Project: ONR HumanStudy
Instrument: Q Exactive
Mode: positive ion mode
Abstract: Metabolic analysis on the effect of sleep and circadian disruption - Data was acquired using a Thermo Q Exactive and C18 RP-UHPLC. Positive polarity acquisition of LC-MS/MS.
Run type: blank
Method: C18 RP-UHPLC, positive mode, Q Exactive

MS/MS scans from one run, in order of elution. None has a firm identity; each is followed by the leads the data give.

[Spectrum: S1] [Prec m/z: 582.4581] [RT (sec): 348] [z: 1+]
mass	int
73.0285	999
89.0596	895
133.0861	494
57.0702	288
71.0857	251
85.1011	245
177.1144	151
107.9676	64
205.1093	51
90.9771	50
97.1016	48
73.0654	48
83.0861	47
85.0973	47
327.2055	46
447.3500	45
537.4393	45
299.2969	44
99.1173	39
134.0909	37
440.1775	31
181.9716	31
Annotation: Fragment formulas: 133.0861 C6H13O3+, 89.0596 C4H9O2+, 73.0285 C3H5O2+, 57.0702 C4H9+. Ion C30H64NO9+, likely [M+NH4]+ of C30H60O9; structure open.

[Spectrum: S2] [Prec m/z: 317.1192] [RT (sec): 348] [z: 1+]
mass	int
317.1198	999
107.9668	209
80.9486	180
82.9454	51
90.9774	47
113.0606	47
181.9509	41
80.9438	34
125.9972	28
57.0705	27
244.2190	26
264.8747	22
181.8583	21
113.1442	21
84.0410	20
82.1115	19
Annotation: Tentative composition C12H22NaO8+. Another ion of the same compound would help confirm this.

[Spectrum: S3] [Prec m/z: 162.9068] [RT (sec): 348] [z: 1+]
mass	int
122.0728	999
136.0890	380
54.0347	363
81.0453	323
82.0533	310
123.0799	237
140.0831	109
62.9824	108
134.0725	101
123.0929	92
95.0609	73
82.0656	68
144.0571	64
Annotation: Formula: undetermined. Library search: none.

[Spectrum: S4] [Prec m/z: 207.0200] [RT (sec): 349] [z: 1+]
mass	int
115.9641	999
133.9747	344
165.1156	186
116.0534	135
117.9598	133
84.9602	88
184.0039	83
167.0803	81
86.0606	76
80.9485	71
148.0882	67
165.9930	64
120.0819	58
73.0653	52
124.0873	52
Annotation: Reads as inorganic or metal-containing ion. This scan alone may not settle the call.

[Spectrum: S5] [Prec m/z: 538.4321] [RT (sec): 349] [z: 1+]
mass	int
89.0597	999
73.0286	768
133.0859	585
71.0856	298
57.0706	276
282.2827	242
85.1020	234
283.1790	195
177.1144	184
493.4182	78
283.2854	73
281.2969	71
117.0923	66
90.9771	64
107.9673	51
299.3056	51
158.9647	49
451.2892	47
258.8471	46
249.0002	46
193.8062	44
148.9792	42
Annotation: Ion C28H60NO8+, likely [M+NH4]+ of C28H56O8; structure open.
Structure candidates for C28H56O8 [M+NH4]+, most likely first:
- 15% CCCCCCCCCCCCCCCC(=O)OCCOCCOCCOCCOCCOCCO
- 85% other

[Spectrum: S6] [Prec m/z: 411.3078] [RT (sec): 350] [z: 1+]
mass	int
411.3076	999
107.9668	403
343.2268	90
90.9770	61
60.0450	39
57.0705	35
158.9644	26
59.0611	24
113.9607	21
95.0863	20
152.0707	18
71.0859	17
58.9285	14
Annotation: Tentative composition C24H43O5+. This scan alone may not settle the call.

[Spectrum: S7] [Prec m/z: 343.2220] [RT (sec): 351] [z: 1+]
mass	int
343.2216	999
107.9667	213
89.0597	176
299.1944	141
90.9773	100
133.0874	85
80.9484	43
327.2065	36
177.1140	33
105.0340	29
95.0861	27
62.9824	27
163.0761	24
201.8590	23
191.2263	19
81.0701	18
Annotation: Tentative composition C17H31N2O5+. The call may need more than this one scan.

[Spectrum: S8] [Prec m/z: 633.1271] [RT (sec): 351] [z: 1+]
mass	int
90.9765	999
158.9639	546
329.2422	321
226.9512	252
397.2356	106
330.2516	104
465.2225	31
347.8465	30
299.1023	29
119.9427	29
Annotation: Reads as inorganic or metal-containing ion.

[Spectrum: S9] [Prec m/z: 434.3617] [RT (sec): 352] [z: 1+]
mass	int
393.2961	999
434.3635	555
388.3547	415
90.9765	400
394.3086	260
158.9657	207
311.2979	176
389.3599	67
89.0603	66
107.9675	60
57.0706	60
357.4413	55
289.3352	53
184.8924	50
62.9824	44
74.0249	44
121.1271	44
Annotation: Neutral losses: CH2O2 to 388.3547. Formula: undetermined. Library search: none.

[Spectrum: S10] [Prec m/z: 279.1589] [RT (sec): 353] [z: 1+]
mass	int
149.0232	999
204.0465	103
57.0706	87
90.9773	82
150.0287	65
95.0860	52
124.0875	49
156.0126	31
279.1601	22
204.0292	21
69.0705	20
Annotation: Formula candidates: C16H23O4+, score 0.78. If right, neutral C16H22O4, [M+H]+. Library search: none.

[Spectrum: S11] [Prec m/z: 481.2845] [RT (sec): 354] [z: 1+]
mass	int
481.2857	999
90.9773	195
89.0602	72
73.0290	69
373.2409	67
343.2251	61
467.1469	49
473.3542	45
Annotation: Tentative composition C28H43NaO3P+. Another ion of the same compound would help confirm this.

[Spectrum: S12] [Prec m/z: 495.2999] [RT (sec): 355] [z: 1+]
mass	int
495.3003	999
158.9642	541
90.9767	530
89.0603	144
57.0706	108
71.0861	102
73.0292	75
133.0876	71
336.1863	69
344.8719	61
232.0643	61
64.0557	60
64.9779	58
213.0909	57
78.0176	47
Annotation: The ion is C29H45NaO3P+. Another ion of the same compound would help confirm this.

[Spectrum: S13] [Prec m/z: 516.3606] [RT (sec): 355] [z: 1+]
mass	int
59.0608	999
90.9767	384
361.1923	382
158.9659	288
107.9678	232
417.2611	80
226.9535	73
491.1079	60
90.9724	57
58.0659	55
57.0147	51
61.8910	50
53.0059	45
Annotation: Formula: undetermined. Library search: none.

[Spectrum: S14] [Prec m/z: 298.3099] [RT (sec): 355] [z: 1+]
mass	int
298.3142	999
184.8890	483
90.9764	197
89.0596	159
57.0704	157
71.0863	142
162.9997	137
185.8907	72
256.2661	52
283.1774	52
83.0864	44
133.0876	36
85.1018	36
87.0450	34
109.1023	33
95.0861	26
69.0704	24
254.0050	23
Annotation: Formula: undetermined. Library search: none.

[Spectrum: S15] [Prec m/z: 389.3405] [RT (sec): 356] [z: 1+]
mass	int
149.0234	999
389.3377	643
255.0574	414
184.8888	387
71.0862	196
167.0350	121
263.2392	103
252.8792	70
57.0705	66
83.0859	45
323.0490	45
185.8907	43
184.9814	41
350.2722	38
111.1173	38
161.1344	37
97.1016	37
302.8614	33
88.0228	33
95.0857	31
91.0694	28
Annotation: Formula: undetermined. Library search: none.
